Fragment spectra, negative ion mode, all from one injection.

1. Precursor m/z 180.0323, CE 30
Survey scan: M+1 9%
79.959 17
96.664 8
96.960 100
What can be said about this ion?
Best ion formula, uncertain: C5H10NO4S-. A better scan would help confirm this. RT 2.5 min.
Annotated peaks: 96.960 = HO4S-

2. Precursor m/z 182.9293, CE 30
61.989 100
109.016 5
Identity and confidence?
Likely inorganic or metal-containing ion. A better scan would help confirm this. RT 2.5 min.

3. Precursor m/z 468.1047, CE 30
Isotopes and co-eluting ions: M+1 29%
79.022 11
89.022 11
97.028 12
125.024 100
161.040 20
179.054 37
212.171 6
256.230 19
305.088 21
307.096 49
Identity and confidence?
Candidate ion formulas, none certain: C19H22N3O9S- 0.12. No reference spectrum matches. RT 2.5 min.

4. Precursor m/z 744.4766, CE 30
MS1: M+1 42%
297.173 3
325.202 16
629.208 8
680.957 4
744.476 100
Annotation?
Ion C39H71NO10P-, likely [M-H]- of C39H72NO10P; structure open. Likely class: Glycerophospholipids. A better scan would help confirm this. RT 2.5 min.
Chance of each structure for C39H72NO10P [M-H]-: CCCCCCCCCCCCCCC=COCC(COP(=O)(O)OCCN)OC(=O)CC=CCC1C(O)CC(O)C1C=CC(O)CCCCC (0.36) | CCCCCCCCCCCCCCC=COC(COC(=O)CC=CCC1C(O)CC(O)C1C=CC(O)CCCCC)COP(=O)(O)OCCN (0.33) | none of these (0.31)
Annotated peaks: 744.476 = C39H71NO10P- precursor | 325.202 = C18H29O5-

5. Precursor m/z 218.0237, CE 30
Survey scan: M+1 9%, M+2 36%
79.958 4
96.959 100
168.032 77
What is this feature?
Ion C5H13ClNO4S-, likely [M+Cl]- of C5H13NO4S; structure open. This ion alone may not settle the call. RT 2.5 min.
Annotated peaks: 168.032 = C4H10NO4S- | 96.959 = HO4S-

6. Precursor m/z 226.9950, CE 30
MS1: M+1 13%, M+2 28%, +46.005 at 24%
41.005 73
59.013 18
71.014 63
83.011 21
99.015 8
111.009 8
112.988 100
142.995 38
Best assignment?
Ion C6H8ClO7-, likely [M+Cl]- of C6H8O7; structure open. This ion alone may not settle the call. RT 2.4 min.
Annotated peaks: 112.988 = C4HO4- | 111.009 = C5H3O3- | 71.014 = C3H3O2- | 59.013 = C2H3O2-

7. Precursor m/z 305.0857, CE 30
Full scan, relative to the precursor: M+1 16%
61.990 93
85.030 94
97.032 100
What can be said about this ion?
Best ion formula, uncertain: C12H17O9-. A better scan would help confirm this. Much of the strong signal is not assigned to this ion. RT 2.4 min.

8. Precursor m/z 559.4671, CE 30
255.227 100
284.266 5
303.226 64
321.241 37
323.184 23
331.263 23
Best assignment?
Ion formula C36H63O4-; adduct and structure open. A better scan would help confirm this. The spectrum may be mixed. RT 2.4 min.

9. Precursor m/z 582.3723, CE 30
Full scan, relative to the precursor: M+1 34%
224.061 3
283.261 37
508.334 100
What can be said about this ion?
Best ion formula, uncertain: C28H57NO9P-. A better scan would help confirm this. Much of the strong signal is not assigned to this ion. RT 2.4 min.

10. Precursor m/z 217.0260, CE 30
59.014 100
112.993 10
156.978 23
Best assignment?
Best ion formula, uncertain: C7H9N2O4S-. The spectrum may be mixed. RT 2.5 min.
Annotated peaks: 59.014 = C2H3O2-

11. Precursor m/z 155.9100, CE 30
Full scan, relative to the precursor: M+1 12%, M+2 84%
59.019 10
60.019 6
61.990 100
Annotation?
Likely inorganic or metal-containing ion. A better scan would help confirm this. RT 2.5 min.

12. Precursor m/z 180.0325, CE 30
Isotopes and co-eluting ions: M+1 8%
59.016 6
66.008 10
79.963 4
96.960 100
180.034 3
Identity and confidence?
Best ion formula, uncertain: C5H10NO4S-. A better scan would help confirm this. RT 2.5 min.
Annotated peaks: 180.034 = C5H10NO4S- precursor | 96.960 = HO4S-

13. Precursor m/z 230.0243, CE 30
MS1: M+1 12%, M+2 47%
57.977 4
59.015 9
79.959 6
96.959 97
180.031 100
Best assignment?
Best ion formula, uncertain: C6H13ClNO4S-. This ion alone may not settle the call. Much of the strong signal is not assigned to this ion. RT 2.5 min.

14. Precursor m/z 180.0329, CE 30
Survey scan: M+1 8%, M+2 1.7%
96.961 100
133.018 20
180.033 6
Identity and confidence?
Ion C5H10NO4S-, likely [M-H]- of C5H11NO4S; structure open. RT 2.4 min.
Annotated peaks: 180.033 = C5H10NO4S- precursor | 96.961 = HO4S-

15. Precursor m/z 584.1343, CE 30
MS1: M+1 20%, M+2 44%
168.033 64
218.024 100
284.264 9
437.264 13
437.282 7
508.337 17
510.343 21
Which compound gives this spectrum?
Candidate ion formulas, none certain: C32H26NO8S- 0.17. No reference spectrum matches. RT 2.4 min.

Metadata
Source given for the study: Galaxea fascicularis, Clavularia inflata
MS platform: ABI Sciex 6600 TripleTOF
Time: 72 h
Treatment: heat stress (33 °C)
Material: whole coral holobiont
Method: HILIC, negative mode
Run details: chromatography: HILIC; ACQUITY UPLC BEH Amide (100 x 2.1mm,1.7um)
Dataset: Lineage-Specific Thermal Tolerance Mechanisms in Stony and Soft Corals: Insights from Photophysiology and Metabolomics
